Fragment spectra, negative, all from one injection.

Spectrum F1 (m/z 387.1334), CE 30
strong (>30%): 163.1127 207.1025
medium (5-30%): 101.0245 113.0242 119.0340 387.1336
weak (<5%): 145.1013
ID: By mass alone: 163.1127 C11H15O-, 113.0242 C5H5O3-, 101.0245 C4H5O3-. No confident formula. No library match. The spectrum may be mixed. Eluted at 3.6 min.

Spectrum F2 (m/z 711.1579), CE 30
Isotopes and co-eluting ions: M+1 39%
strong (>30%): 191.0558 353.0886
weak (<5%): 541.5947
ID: Ion C34H31O17-, likely [M-H]- of C34H32O17; structure open. Eluted at 3.5 min.
Assigned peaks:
353.0886: C16H17O9-
191.0558: C7H11O6-

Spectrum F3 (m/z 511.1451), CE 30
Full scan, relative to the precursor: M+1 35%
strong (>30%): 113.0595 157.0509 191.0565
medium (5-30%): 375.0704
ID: Ion C23H27O13-, likely [M+HCOO]- of C22H26O11; structure open. A better scan would help confirm this. Eluted at 3.4 min.
Ranked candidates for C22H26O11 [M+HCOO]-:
COc1cc(C2Oc3cc(O)cc(OC4OC(CO)C(O)C(O)C4O)c3CC2O)ccc1O (in silico): 13%
Symplocoside, COc1cc(C2Oc3cc(OC4OC(CO)C(O)C(O)C4O)cc(O)c3CC2O)ccc1O: 7%
COc1ccc(C2Oc3cc(OC4OC(CO)C(O)C(O)C4O)cc(O)c3CC2O)cc1O: 3%
none of these: 77%
Assigned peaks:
375.0704: C18H15O9-
191.0565: C7H11O6-
157.0509: C7H9O4-

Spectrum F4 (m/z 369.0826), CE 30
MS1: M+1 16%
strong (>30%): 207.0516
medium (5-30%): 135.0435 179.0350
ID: Ion C16H17O10-, likely [M-H]- of C16H18O10; structure open. Eluted at 3.7 min.
Ranked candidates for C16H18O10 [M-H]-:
O=C(C=Cc1ccc(O)c(O)c1)OC1CC(O)(C(=O)O)C(O)C(O)C1O: 21%
O=C(C=Cc1ccc(O)c(O)c1)OC1C(O)C(O)CC(O)(C(=O)O)C1O (in silico): 9%
none of these: 70%
Assigned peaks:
207.0516: C7H11O7-
179.0350: C9H7O4-

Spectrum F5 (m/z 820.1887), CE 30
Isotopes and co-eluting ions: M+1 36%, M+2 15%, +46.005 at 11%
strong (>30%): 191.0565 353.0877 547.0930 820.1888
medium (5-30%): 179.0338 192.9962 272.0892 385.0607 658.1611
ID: Tentative composition C35H38N3O18S-. Eluted at 3.7 min.
Assigned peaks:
820.1888: precursor
272.0892: C10H14N3O6-
192.9962: C9H5O3S-
191.0565: C7H11O6-
179.0338: C7H5N3O3-•

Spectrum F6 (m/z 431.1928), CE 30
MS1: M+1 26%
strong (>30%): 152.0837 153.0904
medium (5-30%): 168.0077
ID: Tentative composition C20H31O10-. A better scan would help confirm this. Much of the strong signal is not assigned to this ion. Eluted at 3.7 min.

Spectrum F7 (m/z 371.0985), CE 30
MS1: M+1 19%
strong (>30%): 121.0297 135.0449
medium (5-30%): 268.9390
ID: Tentative composition C16H19O10-. Eluted at 3.7 min.
Assigned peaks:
135.0449: C8H7O2-
121.0297: C7H5O2-

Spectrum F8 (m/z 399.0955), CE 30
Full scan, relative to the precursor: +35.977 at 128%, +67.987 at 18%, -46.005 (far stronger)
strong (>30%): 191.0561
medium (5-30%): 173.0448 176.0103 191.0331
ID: Tentative composition C17H19O11-. Eluted at 3.4 min.
Assigned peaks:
191.0561: C7H11O6-
173.0448: C7H9O5-

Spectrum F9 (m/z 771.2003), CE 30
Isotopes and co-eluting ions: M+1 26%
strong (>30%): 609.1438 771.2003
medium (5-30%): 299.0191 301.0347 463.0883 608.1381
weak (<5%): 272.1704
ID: [M-H]- of C33H40O21; a weak lead is moricandin, CC1OC(Oc2cc(O)c3c(=O)c(OC4OC(CO)C(O)C(O)C4O)c(-c4ccc(OC5OC(CO)C(O)C(O)C5O)c(O)c4)oc3c2)C(O)C(O)C1O or something close to it. Class: Flavonoids. Eluted at 3.5 min.
Assigned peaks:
771.2003: precursor
609.1438: C27H29O16-
608.1381: C27H28O16-•
463.0883: C21H19O12-
301.0347: C15H9O7-

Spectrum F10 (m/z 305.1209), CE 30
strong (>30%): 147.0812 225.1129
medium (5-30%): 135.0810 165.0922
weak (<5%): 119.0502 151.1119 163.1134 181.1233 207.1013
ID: Likely multiply charged ion. This ion alone may not settle the call. The spectrum may be mixed. Eluted at 3.5 min.

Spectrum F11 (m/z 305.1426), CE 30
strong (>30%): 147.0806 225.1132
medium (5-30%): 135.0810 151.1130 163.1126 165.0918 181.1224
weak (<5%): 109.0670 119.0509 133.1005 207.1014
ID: By mass alone: 163.1126 C11H15O-, 151.1130 C10H15O-. No confident formula. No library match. The spectrum may be mixed. Eluted at 3.5 min.

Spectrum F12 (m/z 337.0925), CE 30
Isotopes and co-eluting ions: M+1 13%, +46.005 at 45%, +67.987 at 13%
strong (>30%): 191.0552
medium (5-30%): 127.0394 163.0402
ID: Likely O=C(C=Cc1ccc(O)cc1)OC1CC(O)(C(=O)O)CC(O)C1O or a close isomer (C16H18O8, [M-H]-). Class: Organooxygen compounds. Eluted at 3.6 min.
Ranked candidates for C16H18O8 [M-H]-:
O=C(C=Cc1ccc(O)cc1)OC1CC(O)(C(=O)O)CC(O)C1O: 28%
O=C(C=Cc1ccc(O)cc1)OC1(C(=O)O)CC(O)C(O)C(O)C1: 13%
4-P-Coumaroylquinic acid, O=C(C=Cc1ccc(O)cc1)OC1C(O)CC(O)(C(=O)O)CC1O: 3%
O=C(C=Cc1ccc(O)cc1)OC(=O)C1(O)CC(O)C(O)C(O)C1: 3%
none of these: 53%
Assigned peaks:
191.0552: C7H11O6-
163.0402: C9H7O3-
127.0394: C6H7O3-

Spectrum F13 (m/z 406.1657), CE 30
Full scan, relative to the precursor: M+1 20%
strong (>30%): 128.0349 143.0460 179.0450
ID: [M-H]- of C16H29N3O7S; a weak lead is CCCCCC(O)SCC(NC(=O)CCC(N)C(=O)O)C(=O)NCC(=O)O or something close to it. Class: Carboxylic acids and derivatives. Eluted at 3.6 min.
Assigned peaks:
143.0460: C5H7N2O3-
128.0349: C5H6NO3-

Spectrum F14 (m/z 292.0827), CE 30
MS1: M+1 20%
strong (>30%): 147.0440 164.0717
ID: Composition C14H14NO6-; not identified further. A better scan would help confirm this. Eluted at 3.5 min.

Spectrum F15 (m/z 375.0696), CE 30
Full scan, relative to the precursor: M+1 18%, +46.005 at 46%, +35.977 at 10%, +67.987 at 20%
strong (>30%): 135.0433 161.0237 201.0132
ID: Likely Chlorogenic Acid, O=C(C=Cc1ccc(O)c(O)c1)OC1CC(O)(C(=O)O)CC(O)C1O (C16H18O9, [M+Na-2H]-). This ion alone may not settle the call. Eluted at 3.5 min.
Assigned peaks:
161.0237: C9H5O3- from *C(=O)C=Cc1ccc(O)c(O)c1
135.0433: C6H8NaO2-

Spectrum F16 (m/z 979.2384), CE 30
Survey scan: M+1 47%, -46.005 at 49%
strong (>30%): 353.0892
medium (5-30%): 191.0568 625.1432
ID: Tentative composition C43H47O26-. Eluted at 3.5 min.
Assigned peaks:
625.1432: C27H29O17-
353.0892: C16H17O9-
191.0568: C7H11O6-

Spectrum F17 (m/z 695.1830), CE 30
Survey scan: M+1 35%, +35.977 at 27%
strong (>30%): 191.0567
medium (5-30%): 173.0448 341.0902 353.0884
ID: Ion C31H35O18-, likely [M-H]- of C31H36O18; structure open. Eluted at 3.4 min.
Assigned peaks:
353.0884: C16H17O9-
191.0567: C7H11O6-
173.0448: C7H9O5-

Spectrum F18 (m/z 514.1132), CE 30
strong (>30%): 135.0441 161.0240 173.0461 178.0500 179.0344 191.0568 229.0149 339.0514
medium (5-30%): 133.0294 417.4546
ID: Likely multiply charged ion. This ion alone may not settle the call. Eluted at 3.7 min.

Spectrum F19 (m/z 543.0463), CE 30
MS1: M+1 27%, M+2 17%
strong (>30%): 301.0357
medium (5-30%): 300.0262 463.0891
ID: Ion C21H19O15S-, likely [M-H]- of C21H20O15S; structure open. Class: Flavonoids. Eluted at 3.4 min.
Assigned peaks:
463.0891: C21H19O12- (SO3 lost)
301.0357: C15H9O7-

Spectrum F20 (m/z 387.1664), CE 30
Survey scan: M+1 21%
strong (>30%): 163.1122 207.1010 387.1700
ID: Likely 12:4+3O fatty acyl hexoside, O=C(O)CC1CCC(=O)C1CC=CCCOC1OC(CO)C(O)C(O)C1O or a close isomer (C18H28O9, [M-H]-). Class: Fatty Acyls. Eluted at 3.7 min.
Ranked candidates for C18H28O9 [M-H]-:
12:4+3O fatty acyl hexoside, O=C(O)CC1CCC(=O)C1CC=CCCOC1OC(CO)C(O)C(O)C1O: 43%
none of these: 57%
Assigned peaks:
387.1700: precursor
163.1122: C11H15O-

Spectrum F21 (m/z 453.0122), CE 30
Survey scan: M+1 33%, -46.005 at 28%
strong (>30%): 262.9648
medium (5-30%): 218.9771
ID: Likely inorganic or metal-containing ion. Eluted at 3.3 min.

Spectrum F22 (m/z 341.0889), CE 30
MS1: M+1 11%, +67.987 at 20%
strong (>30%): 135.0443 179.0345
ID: [M-H]- of C15H18O9; a weak lead is Caffeic acid 3-glucoside, O=C(O)C=Cc1ccc(O)c(OC2OC(CO)C(O)C(O)C2O)c1 or something close to it. A better scan would help confirm this. Eluted at 3.4 min.
Ranked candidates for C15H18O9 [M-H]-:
Caffeic acid 3-glucoside, O=C(O)C=Cc1ccc(O)c(OC2OC(CO)C(O)C(O)C2O)c1: 20%
O=C(O)C=Cc1cc(O)cc(OC2OC(CO)C(O)C(O)C2O)c1: 7%
Glucocaffeic acid, O=C(O)C=Cc1ccc(OC2OC(CO)C(O)C(O)C2O)c(O)c1: 6%
none of these: 67%
Assigned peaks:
179.0345: C9H7O4-
135.0443: C8H7O2-

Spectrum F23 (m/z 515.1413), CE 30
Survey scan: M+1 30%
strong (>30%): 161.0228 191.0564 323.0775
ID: Tentative composition C22H27O14-. A better scan would help confirm this. Eluted at 3.6 min.
Assigned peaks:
323.0775: C15H15O8-
191.0564: C7H11O6-

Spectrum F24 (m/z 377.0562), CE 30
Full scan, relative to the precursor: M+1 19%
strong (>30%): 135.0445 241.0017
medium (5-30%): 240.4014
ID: Composition C14H17O10S-; not identified further. Class: Organooxygen compounds. Eluted at 3.4 min.
Assigned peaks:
241.0017: C6H9O8S-
135.0445: C8H7O2-

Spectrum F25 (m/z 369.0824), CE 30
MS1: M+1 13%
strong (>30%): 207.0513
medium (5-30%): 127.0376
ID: Ion C16H17O10-, likely [M-H]- of C16H18O10; structure open. Eluted at 3.4 min.
Ranked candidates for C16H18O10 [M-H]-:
O=C(C=Cc1ccc(O)c(O)c1)OC1CC(O)(C(=O)O)C(O)C(O)C1O: 12%
O=C(C=Cc1ccc(O)c(O)c1)OC1C(O)C(O)CC(O)(C(=O)O)C1O (in silico): 6%
none of these: 82%
Assigned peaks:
207.0513: C7H11O7-

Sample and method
Species: Ipomoea batatas
MS platform: Shimadzu LCMS-9030
Extract: 80% methanol
Material: leaves
Method: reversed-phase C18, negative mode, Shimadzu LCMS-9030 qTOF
Strain: Atacama
Sample metadata: number: 3
Dataset: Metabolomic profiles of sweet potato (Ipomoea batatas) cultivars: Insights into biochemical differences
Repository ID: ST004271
